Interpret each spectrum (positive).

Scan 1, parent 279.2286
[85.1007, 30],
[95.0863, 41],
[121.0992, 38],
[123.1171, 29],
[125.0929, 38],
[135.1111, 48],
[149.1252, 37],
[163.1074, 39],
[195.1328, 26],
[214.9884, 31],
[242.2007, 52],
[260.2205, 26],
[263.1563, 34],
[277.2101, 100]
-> The ion is C18H31O2+. A better scan would help confirm this. Observed at 316 s.

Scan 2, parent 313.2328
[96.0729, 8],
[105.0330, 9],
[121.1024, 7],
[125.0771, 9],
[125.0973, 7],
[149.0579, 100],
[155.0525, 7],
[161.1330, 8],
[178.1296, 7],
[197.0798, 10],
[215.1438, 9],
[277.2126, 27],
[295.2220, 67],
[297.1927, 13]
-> The ion is C18H33O4+. A better scan would help confirm this. Some main peaks are unassigned, so the spectrum may be mixed. Observed at 317 s.

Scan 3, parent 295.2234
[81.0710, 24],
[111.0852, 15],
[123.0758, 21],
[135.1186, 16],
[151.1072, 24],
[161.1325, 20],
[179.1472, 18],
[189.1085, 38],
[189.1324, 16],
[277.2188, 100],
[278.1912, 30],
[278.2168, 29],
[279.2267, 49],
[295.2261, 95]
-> The ion is C18H31O3+. A better scan would help confirm this. Some main peaks are unassigned, so the spectrum may be mixed. Observed at 318 s.

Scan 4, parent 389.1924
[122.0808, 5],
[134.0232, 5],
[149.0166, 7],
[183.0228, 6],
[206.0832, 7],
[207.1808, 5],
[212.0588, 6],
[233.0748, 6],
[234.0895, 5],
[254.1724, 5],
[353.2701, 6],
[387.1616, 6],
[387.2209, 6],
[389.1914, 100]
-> Ion formula probably C20H30NaO6+. A better scan would help confirm this. Observed at 321 s.

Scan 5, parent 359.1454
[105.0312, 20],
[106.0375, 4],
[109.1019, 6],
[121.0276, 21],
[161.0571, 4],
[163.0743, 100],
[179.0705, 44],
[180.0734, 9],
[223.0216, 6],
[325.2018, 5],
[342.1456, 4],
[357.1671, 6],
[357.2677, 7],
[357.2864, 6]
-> Ion formula probably C20H23O6+. Observed at 322 s.
Assigned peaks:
- 223.0216: C10H7O6+
- 179.0705: C10H11O3+
- 163.0743: C10H11O2+
- 121.0276: C7H5O2+
- 109.1019: C8H13+

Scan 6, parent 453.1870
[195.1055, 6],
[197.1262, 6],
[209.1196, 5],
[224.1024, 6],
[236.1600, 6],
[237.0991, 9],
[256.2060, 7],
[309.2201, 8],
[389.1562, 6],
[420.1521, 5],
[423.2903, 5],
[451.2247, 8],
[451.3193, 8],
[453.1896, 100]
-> Ion formula probably C24H30NaO7+. Another ion of the same compound would help confirm this. Observed at 323 s.

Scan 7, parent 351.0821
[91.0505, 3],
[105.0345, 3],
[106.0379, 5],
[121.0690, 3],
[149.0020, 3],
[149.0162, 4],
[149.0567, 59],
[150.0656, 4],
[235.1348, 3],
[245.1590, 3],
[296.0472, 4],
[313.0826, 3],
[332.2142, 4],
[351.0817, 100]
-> Ion formula probably C18H16NaO6+. Observed at 329 s.
Assigned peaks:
- 351.0817: C18H16NaO6+ (precursor)
- 149.0567: C7H10NaO2+
- 105.0345: C7H5O+

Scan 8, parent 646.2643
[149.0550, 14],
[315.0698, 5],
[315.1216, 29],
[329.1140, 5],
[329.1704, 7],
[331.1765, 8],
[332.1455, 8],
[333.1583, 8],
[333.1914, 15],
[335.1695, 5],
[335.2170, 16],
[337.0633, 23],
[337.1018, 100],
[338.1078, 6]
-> Tentatively Diethylene glycol dibenzoate, O=C(OCCOCCOC(=O)c1ccccc1)c1ccccc1 (C18H18O5, [2M+NH4]+). Another ion of the same compound would help confirm this. Observed at 331 s.
Assigned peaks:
- 335.1695: C15H27O8+
- 333.1914: C16H29O7+
- 332.1455: C25H18N+
- 331.1765: C16H27O7+
- 329.1140: C22H17O3+
- 315.1216: C18H19O5+
- 315.0698: C13H15O9+

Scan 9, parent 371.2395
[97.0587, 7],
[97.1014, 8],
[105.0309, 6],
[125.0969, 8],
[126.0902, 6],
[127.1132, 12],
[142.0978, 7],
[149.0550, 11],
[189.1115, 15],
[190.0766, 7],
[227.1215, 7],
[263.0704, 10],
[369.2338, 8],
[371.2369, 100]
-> By mass alone: 127.1132 C8H15O+, 97.1014 C7H13+. Observed at 331 s.

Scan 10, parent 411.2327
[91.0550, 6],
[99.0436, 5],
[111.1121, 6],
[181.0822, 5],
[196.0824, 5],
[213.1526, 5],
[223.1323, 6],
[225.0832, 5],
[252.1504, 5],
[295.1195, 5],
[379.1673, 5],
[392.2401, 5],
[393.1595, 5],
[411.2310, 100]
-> The ion is C20H36NaO7+. Another ion of the same compound would help confirm this. Observed at 332 s.

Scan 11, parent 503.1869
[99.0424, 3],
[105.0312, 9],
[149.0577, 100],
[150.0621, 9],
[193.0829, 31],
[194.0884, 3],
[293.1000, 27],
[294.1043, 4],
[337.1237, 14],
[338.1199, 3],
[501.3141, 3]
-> Ion formula probably C26H31O10+. Another ion of the same compound would help confirm this. Some main peaks are unassigned, so the spectrum may be mixed. Observed at 334 s.

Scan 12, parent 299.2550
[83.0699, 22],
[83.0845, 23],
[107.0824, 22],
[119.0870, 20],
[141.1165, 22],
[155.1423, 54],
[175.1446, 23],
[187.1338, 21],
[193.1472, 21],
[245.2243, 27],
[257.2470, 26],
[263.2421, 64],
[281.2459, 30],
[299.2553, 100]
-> The ion is C18H35O3+. A better scan would help confirm this. Observed at 334 s.

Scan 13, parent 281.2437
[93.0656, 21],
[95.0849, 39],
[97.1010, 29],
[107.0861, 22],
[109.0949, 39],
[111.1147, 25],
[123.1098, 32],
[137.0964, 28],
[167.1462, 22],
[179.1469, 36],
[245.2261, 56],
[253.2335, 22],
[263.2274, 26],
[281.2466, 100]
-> The ion is C18H33O2+. A better scan would help confirm this. Some main peaks are unassigned, so the spectrum may be mixed. Observed at 334 s.

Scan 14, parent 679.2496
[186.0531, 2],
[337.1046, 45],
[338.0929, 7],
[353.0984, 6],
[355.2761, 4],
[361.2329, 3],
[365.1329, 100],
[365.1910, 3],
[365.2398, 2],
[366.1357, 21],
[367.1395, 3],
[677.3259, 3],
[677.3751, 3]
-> C38H40NaO10+; most likely C19H20O5 as [2M+Na]+. No structure assigned. Another ion of the same compound would help confirm this. Observed at 334 s.

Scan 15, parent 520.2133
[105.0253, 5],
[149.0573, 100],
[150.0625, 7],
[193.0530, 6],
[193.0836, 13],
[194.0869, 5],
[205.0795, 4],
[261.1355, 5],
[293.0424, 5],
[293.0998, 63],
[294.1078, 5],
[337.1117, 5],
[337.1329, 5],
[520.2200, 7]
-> The ion is C26H34NO10+. A better scan would help confirm this. Some main peaks are unassigned, so the spectrum may be mixed. Observed at 334 s.

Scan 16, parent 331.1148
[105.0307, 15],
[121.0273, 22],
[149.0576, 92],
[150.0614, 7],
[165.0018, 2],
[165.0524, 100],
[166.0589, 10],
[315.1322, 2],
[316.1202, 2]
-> The ion is C18H19O6+. A better scan would help confirm this. Some main peaks are unassigned, so the spectrum may be mixed. Observed at 335 s.

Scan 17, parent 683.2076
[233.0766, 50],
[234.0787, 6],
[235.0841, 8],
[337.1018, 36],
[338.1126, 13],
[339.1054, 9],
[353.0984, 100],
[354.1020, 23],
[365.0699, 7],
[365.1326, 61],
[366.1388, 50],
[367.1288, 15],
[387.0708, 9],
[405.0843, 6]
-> C36H36NaO12+; most likely C18H18O6 as [2M+Na]+. No structure assigned. Another ion of the same compound would help confirm this. Observed at 336 s.
Assigned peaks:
- 405.0843: C19H17O10+
- 367.1288: C23H20NaO3+
- 233.0766: C11H14NaO4+

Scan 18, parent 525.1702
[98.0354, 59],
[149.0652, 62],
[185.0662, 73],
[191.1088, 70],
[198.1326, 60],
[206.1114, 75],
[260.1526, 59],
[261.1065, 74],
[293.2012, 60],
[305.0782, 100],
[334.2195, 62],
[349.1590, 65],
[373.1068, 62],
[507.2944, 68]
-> The ion is C26H30NaO10+. Another ion of the same compound would help confirm this. Observed at 337 s.

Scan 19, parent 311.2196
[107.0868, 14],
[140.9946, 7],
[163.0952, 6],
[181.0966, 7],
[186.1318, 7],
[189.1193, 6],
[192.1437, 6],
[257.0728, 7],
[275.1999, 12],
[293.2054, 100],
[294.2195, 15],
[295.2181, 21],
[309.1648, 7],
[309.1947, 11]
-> The ion is C18H31O4+. A better scan would help confirm this. Observed at 338 s.

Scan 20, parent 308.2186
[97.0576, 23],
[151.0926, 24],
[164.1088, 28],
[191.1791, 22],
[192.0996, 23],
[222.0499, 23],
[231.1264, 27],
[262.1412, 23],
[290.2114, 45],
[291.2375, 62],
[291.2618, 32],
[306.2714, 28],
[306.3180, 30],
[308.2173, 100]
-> Precursor loses H2O to 290.2114. Observed at 342 s.

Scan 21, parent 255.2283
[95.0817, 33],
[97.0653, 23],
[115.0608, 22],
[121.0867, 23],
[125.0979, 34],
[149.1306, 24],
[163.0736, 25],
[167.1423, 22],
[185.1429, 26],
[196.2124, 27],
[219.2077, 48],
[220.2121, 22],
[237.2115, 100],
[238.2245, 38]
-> The ion is C16H31O2+. A better scan would help confirm this. Some main peaks are unassigned, so the spectrum may be mixed. Observed at 343 s.

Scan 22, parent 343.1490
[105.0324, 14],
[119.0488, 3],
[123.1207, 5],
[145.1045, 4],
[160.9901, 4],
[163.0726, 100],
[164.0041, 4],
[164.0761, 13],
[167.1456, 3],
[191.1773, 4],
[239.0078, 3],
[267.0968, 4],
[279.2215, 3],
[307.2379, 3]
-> The ion is C20H23O5+. A better scan would help confirm this. Some main peaks are unassigned, so the spectrum may be mixed. Observed at 344 s.

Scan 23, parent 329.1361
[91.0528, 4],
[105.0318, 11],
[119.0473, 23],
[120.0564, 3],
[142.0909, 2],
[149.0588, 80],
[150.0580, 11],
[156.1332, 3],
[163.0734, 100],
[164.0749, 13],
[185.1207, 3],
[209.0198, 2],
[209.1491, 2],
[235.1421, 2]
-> Ion formula probably C19H21O5+. A better scan would help confirm this. Some main peaks are unassigned, so the spectrum may be mixed. Observed at 345 s.

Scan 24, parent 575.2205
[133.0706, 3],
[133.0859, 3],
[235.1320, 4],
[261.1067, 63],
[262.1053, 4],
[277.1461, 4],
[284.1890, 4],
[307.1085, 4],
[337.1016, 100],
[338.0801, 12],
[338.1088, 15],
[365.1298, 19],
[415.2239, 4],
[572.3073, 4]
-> Ion formula probably C31H36NaO9+. Observed at 346 s.
Assigned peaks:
- 337.1016: C18H18NaO5+
- 277.1461: C16H21O4+

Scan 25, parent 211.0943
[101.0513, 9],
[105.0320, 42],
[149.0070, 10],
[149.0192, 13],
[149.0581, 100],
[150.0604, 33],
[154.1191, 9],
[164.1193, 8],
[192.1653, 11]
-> Likely 2-(2-Hydroxyethoxy)ethyl benzoate, O=C(OCCOCCO)c1ccccc1 (C11H14O4, [M+H]+). Likely class: Benzene and substituted derivatives. A better scan would help confirm this. Observed at 346 s.
Assigned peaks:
- 149.0581: C9H9O2+ loss of C2H6O2
- 105.0320: C7H5O+ benzoyl
Structure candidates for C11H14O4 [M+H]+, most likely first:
- 2-(2-Hydroxyethoxy)ethyl benzoate, O=C(OCCOCCO)c1ccccc1: 0.73
- none of these: 0.27

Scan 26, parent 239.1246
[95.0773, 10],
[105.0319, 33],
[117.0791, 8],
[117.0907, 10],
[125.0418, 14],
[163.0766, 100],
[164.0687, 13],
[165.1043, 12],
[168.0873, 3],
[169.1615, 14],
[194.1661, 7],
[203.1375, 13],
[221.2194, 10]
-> C13H19O4+; most likely C13H18O4 as [M+H]+. No structure assigned. Likely class: Benzene and substituted derivatives. A better scan would help confirm this. Observed at 347 s.
Assigned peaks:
- 163.0766: C10H11O2+ loss of C3H8O2
- 117.0907: C6H13O2+
- 105.0319: C7H5O+
Structure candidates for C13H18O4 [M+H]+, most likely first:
- 1-(2-hydroxypropoxy)propan-2-yl benzoate, CC(O)COCC(C)OC(=O)c1ccccc1: 0.30
- 3-(3-hydroxypropoxy)propyl benzoate, O=C(OCCCOCCCO)c1ccccc1: 0.11
- 2-(2-hydroxypropoxy)propyl benzoate, CC(O)COC(C)COC(=O)c1ccccc1: 0.05
- 1-(1-hydroxypropan-2-yloxy)propan-2-yl benzoate, CC(CO)OCC(C)OC(=O)c1ccccc1: 0.05
- 2-(1-hydroxypropan-2-yloxy)propyl benzoate, CC(CO)OC(C)COC(=O)c1ccccc1: 0.03
- none of these: 0.46

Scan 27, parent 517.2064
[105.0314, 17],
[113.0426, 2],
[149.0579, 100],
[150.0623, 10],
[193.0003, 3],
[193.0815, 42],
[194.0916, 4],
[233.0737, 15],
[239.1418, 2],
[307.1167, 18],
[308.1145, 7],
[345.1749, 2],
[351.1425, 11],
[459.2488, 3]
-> Ion formula probably C27H33O10+. Another ion of the same compound would help confirm this. Some main peaks are unassigned, so the spectrum may be mixed. Observed at 349 s.

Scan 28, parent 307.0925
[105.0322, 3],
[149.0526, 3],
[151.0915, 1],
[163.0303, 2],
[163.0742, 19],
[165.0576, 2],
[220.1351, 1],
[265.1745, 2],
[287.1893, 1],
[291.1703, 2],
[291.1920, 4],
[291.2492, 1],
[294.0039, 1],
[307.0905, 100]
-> Ion formula probably C17H16NaO4+. A better scan would help confirm this. Observed at 350 s.

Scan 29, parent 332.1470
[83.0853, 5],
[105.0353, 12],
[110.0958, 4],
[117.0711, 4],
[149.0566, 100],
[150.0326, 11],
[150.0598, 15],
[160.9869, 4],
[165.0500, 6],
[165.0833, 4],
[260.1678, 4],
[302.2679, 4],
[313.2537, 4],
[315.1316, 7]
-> Ion formula probably C18H22NO5+. Some main peaks are unassigned, so the spectrum may be mixed. Observed at 350 s.

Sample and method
Organism or sample type: Homo sapiens
Acquired on: maXis
Preparation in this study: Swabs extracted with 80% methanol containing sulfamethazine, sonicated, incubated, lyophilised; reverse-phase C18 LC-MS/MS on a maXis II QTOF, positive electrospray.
Clinical group: deceased
Method: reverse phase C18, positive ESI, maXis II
Treatment: decomposition of donor body outdoors
Material: skin swab
Extract: 80% methanol
Data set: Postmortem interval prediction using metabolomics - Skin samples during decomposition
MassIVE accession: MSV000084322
